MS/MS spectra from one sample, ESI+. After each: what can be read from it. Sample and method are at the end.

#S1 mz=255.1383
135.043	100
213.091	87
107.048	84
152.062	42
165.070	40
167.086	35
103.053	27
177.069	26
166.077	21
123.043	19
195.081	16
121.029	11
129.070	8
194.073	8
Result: Probably not a sample metabolite as such: calcium adduct ion, CaC14H24Na+. RT = 7.2 min

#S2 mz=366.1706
366.170	100 C22H24NO4+ precursor
307.133	47 C20H19O3+ (C2H5NO lost)
237.091	45 C16H13O2+
265.086	37 C17H13O3+
225.092	16 C15H13O2+
236.083	14
209.097	14 C15H13O+
320.165	14 C21H22NO2+ (CH2O2 lost)
279.140	14
308.136	12
221.096	10 C16H13O+
219.082	9
147.044	8 C9H7O2+
250.062	7
Result: Best ion formula, uncertain: C22H24NO4+. RT = 7.2 min

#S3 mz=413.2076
128.070	100 C6H10NO2+
286.143	48 C17H20NO3+
352.191	28 C22H26NO3+ (CH3NO2 lost)
283.121	21 C20H15N2+
209.060	20 C14H9O2+
268.098	12 C16H14NO3+
181.066	11
227.070	9 C14H11O3+
261.137	9 C18H17N2+
285.135	9
350.175	8 C22H24NO3+ (CH5NO2 lost)
378.170	7 C23H24NO4+ (H2O + NH3 lost)
246.112	7 C14H16NO3+
287.148	7
Result: Best ion formula, uncertain: C23H29N2O5+. RT = 7.2 min

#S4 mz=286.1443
181.065	100 C13H9O+
199.075	42 C13H11O2+ (C4H9NO lost)
105.069	38 C8H9+
209.060	35 C14H9O2+ (C3H11NO lost)
141.067	33
226.100	32
153.068	27 C12H9+
165.067	26
131.051	25
115.054	24 C9H7+
198.062	23
100.074	23 C5H10NO+
193.097	23
134.094	23
Result: Best ion formula, uncertain: C17H20NO3+. RT = 7.2 min

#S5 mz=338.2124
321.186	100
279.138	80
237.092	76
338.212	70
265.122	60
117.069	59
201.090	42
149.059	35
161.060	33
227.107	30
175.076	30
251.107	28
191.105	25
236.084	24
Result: Mass differences fit NH3 to 321.186, C3H9N to 279.138. Candidate ion formulas, none certain: C22H28NO2+ (score 0.45, explains 96%). RT = 7.2 min

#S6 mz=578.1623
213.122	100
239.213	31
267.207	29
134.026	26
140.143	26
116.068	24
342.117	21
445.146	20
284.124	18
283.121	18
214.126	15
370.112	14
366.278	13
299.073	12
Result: Low-mass fragments fit 140.143 C9H18N+, 116.068 C5H10NO2+. Candidate ion formulas, none certain: C22H32N3O13S+ (score 0.20, explains 96%). RT = 7.2 min

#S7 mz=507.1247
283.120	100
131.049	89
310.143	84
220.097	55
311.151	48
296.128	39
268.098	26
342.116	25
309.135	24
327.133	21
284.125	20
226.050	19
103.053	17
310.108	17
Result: Reads as metal adduct ion. RT = 7.4 min

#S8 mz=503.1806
131.048	100 C9H7O+
327.134	32
310.107	25 C18H16NO4+
103.053	18 C8H7+
226.050	16 C13H8NO3+
310.144	11 C19H20NO3+
132.052	11
457.175	10 C27H25N2O5+ (CH2O2 lost)
283.120	10 C20H15N2+
373.139	9
485.171	7 C28H25N2O6+ (H2O lost)
311.151	5 C22H19N2+
328.137	5
342.116	5
Result: Likely formula C28H26N2O7 ([M+H]+, ion C28H27N2O7+). RT = 7.4 min

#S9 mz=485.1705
439.164	100 C27H23N2O4+ (CH2O2 lost)
470.160	54
441.179	45 C27H25N2O4+ (CO2 lost)
440.168	35
146.059	22 C9H8NO+
173.071	20 C10H9N2O+
428.113	20 C25H18NO6+ (C3H7N lost)
174.078	18
384.121	17 C24H18NO4+
485.172	17 C28H25N2O6+ precursor
410.104	16
424.154	15 C27H22NO4+ (CH3NO2 lost)
382.107	15 C24H16NO4+
471.164	13
Result: Likely formula C28H24N2O6 ([M+H]+, ion C28H25N2O6+). RT = 7.5 min

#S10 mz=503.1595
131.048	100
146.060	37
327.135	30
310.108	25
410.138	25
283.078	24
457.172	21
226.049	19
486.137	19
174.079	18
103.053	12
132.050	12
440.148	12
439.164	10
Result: Mass differences fit NH3 to 486.137. Candidate ion formulas, none certain: C24H27N2O10+ (score 0.20, explains 96%); C28H27N2O5S+ (score 0.14, explains 96%); C22H28N2NaO10+ (score 0.11, explains 96%). RT = 7.5 min

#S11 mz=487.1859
146.059	100 C9H8NO+
410.102	80 C25H16NO5+ (C3H11NO lost)
428.113	58 C25H18NO6+ (C3H9N lost)
382.108	55
158.060	51 C10H8NO+
470.160	49 C28H24NO6+ (NH3 lost)
452.149	46 C28H22NO5+ (H2O + NH3 lost)
441.181	35 C27H25N2O4+ (CH2O2 lost)
173.071	33 C10H9N2O+
410.138	32 C26H20NO4+ (C2H7NO2 lost)
352.097	29 C23H14NO3+
105.032	28 C7H5O+
424.155	26 C27H22NO4+ (CH5NO2 lost)
414.170	26 C26H24NO4+ (C2H3NO2 lost)
Result: Likely formula C28H26N2O6 ([M+H]+, ion C28H27N2O6+). RT = 7.6 min

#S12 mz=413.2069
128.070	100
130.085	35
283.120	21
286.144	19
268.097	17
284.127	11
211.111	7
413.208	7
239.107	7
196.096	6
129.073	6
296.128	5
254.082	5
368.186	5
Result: Candidate ion formulas, none certain: C23H29N2O5+ (score 0.48, explains 96%); C20H33N2O5S+ (score 0.46, explains 100%). RT = 7.6 min

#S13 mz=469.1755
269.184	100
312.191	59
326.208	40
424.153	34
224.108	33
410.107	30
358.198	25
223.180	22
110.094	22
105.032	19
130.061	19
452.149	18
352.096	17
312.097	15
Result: Best ion formula, uncertain: C28H25N2O5+. Another ion of the same compound would help confirm this. RT = 7.6 min

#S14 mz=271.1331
105.032	100 C7H5O+
123.043	23 C7H7O2+
155.050	13 C11H7O+
95.047	9 C6H7O+
229.086	9 C14H13O3+ (C3H6 lost)
137.022	7 C7H5O3+
106.036	4
129.069	4
141.071	3
165.070	3
128.061	2
117.070	2
223.087	2
230.087	2
Result: Best ion formula, uncertain: C17H19O3+. RT = 7.7 min

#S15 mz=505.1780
251.048	100
205.043	96 C10H9N2OS+
488.152	34 C28H26NO5S+ (NH3 lost)
243.048	22 C14H11O2S+
146.059	19 C9H8NO+
131.048	17 C9H7O+
252.051	16
178.032	14 C9H8NOS+
207.058	12 C10H11N2OS+
206.046	12
489.155	11
505.179	10 C28H29N2O5S+ precursor
190.031	9 C10H8NOS+
174.078	8
Result: Likely formula C28H28N2O5S ([M+H]+, ion C28H29N2O5S+). RT = 7.7 min

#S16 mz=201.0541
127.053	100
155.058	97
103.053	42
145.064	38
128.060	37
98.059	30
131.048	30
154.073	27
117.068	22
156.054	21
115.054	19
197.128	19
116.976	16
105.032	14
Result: Mass differences fit C2H2O3 to 127.053, C3H2O3 to 115.054. RT = 7.7 min

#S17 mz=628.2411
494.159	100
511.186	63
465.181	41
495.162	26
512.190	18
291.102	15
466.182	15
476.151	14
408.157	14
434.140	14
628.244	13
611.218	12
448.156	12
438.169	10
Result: Mass differences fit NH3 to 611.218. Candidate ion formulas, none certain: C25H42NO17+ (score 0.49, explains 100%). RT = 8.1 min

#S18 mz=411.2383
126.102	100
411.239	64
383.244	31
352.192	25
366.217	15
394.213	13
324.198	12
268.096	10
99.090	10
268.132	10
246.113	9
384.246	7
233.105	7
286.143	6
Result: Mass differences fit NH3 to 394.213, CO to 383.244, CH3NO to 366.217. Low-mass fragments fit 99.090 C5H11N2+. Candidate ion formulas, none certain: C23H31N4O3+ (score 0.39, explains 93%); C20H35N4O3S+ (score 0.35, explains 86%). RT = 8.2 min

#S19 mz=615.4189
227.175	100
248.176	97 C14H22N3O+
276.171	85
135.091	83 C8H11N2+
389.256	70 C21H33N4O3+
199.180	57 C11H23N2O+
340.259	38
502.339	28
344.234	20 C20H30N3O2+
615.423	20 C33H55N6O5+ precursor
474.345	19
277.176	18
390.259	15
587.425	14 C32H55N6O4+ (CO lost)
Result: Likely GameXPeptide F, CC(C)CC1NC(=O)C(Cc2ccc(N)cc2)NC(=O)C(CC(C)C)NC(=O)C(CC(C)C)NC(=O)C(CC(C)C)NC1=O or a close isomer (C33H54N6O5, [M+H]+). RT = 8.5 min.
Possible structures for C33H54N6O5 [M+H]+ (probability): 73% GameXPeptide F, CC(C)CC1NC(=O)C(Cc2ccc(N)cc2)NC(=O)C(CC(C)C)NC(=O)C(CC(C)C)NC(=O)C(CC(C)C)NC1=O | 27% not listed

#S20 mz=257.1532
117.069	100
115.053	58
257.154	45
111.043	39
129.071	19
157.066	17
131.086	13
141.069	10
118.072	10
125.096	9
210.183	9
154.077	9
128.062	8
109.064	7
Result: Candidate ion formulas, none certain: C17H21O2+ (score 0.88, explains 85%). If C17H21O2+: main product ions: 157.066 C11H9O+, 141.069 C11H9+, 131.086 C10H11+, 129.071 C10H9+, 125.096 C8H13O+, 117.069 C9H9+, 115.053 C9H7+, 111.043 C6H7O2+, 109.064 C7H9O+. RT = 8.5 min

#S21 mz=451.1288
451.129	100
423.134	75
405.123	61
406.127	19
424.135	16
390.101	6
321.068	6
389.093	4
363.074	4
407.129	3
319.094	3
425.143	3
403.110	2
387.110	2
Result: Mass differences fit CO to 423.134, CH2O2 to 405.123. Candidate ion formulas, none certain: C20H23N2O10+ (score 0.18, explains 81%); C27H19N2O5+ (score 0.13, explains 81%). RT = 8.7 min

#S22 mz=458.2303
317.212	100 C20H29O3+
117.069	28 C9H9+
318.215	24
143.085	19 C11H11+
286.215	16 C19H28NO+
131.085	13 C10H11+
129.069	11 C10H9+
243.176	8
397.179	8 C20H30O6P+ (C2H7NO lost)
157.100	8 C12H13+
98.982	7 H4O4P+
155.009	6 C3H8O5P+
458.233	5
216.064	5
Result: Likely formula C22H36NO7P ([M+H]+, ion C22H37NO7P+). RT = 8.7 min.
Possible structures for C22H36NO7P [M+H]+ (probability): 14% NCCOP(=O)(O)OCC(O)COC(=O)CCCCCCCC=CCc1ccccc1 (in silico) | 86% not listed

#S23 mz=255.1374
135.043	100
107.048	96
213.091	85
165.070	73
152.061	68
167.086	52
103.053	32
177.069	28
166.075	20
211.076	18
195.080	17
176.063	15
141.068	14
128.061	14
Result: Probably not a sample metabolite as such: calcium adduct ion, CaC14H24Na+. RT = 8.8 min

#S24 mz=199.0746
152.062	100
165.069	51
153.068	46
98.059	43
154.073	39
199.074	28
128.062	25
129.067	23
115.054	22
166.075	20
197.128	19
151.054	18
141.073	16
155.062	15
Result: Best ion formula, uncertain: C13H11O2+. This scan alone may not settle the call. RT = 8.8 min

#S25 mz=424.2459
283.228	100 C17H31O3+
252.231	16 C16H30NO+
191.179	12 C14H23+
95.084	9 C7H11+
121.100	9 C9H13+
155.010	9
284.232	9
209.193	8
213.088	8
283.264	7 C18H35O2+
97.101	7 C7H13+
131.003	5
135.117	5 C10H15+
98.982	4 H4O4P+
Result: Tentatively the lipid LPE 14:1 (C19H38NO7P, [M+H]+). RT = 8.9 min

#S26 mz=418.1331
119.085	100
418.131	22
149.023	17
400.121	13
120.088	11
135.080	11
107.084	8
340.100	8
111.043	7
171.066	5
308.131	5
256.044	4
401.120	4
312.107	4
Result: Mass differences fit H2O to 400.121. Candidate ion formulas, none certain: C17H24NO11+ (score 0.73, explains 90%). The first would be C17H23NO11 as [M+H]+. If C17H24NO11+: main product ions: 400.121 C17H22NO10+, 340.100 C15H18NO8+, 256.044 C10H10NO7+, 171.066 C8H11O4+, 149.023 C8H5O3+, 135.080 C9H11O+, 119.085 C9H11+, 111.043 C6H7O2+, 107.084 C8H11+. RT = 8.9 min

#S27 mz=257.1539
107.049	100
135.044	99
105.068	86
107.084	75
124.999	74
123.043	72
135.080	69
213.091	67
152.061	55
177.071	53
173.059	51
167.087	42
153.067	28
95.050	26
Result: Unknown. RT = 9.1 min

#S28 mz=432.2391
119.085	100 C9H11+
135.080	47 C9H11O+
120.088	16
147.110	9
107.085	8 C8H11+
136.082	8
300.111	8
303.124	7 C17H19O5+
129.056	6 C6H9O3+
205.032	6
294.141	4
271.064	4
419.318	4
138.947	4
Result: Best ion formula, uncertain: C24H34NO6+. RT = 9.1 min

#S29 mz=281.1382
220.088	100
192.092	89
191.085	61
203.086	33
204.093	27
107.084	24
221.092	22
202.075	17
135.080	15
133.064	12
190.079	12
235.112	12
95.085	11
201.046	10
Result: Mass differences fit C6H10O4 to 135.080. Candidate ion formulas, none certain: C16H17N4O+ (score 0.37, explains 87%). RT = 9.2 min

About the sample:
Organism or sample type: Photorhabdus or Xenorhabdus
Mass spectrometer: impact
Preparation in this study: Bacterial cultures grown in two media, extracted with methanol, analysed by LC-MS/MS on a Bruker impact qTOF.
Extract: methanol
Method: Bruker impact qTOF LC-MS/MS
Material: bacterial culture extract
Title: PhotoXeno Thai screen
